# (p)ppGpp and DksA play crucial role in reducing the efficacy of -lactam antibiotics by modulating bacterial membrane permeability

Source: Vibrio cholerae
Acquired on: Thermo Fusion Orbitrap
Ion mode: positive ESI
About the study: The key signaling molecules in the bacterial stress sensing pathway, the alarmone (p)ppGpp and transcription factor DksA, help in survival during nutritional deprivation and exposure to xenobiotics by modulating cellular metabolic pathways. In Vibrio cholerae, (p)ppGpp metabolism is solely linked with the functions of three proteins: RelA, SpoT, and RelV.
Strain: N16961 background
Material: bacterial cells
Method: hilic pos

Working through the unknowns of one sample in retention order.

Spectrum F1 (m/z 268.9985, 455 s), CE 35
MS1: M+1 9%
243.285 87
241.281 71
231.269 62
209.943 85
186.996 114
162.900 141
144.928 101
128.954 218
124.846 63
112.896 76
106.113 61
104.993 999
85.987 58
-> Reads as salt cluster ion (C6H9O6Na4+). Confidence 0.97.

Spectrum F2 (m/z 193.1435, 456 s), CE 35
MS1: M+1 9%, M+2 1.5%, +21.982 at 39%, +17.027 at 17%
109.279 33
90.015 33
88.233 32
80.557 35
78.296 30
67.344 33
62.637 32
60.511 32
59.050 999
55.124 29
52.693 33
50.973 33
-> Composition C9H21O4+; not identified further. Confidence 0.97.
Annotated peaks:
59.050 C3H7O+

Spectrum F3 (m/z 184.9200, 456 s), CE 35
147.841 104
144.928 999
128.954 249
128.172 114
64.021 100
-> Reads as inorganic or metal-containing ion. Confidence 0.65.

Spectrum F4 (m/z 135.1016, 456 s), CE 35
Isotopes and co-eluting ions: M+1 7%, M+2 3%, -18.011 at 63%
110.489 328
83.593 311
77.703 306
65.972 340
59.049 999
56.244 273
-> Composition C6H15O3+; not identified further. A better scan would help confirm this. Much of the strong signal is not assigned to this ion.

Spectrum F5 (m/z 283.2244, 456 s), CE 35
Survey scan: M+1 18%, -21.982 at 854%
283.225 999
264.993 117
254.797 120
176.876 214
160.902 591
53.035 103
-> Ion formula probably C15H32NaO3+. This ion alone may not settle the call.

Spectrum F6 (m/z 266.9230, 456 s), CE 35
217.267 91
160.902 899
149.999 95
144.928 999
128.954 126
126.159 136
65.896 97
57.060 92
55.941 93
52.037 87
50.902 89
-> Reads as inorganic or metal-containing ion. Confidence 0.80. The spectrum may be mixed.

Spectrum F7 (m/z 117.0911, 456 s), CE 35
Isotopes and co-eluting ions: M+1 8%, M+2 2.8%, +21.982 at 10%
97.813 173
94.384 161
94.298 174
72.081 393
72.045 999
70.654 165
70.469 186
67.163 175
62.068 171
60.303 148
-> Ion C6H13O2+, likely [M+H]+ of C6H12O2; structure open. Much of the strong signal is not assigned to this ion.

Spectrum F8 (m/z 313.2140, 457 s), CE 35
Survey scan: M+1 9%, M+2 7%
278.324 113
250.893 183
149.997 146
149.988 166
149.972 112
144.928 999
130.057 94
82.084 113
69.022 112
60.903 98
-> Composition C16H34KO3+; not identified further. This ion alone may not settle the call. Much of the strong signal is not assigned to this ion.
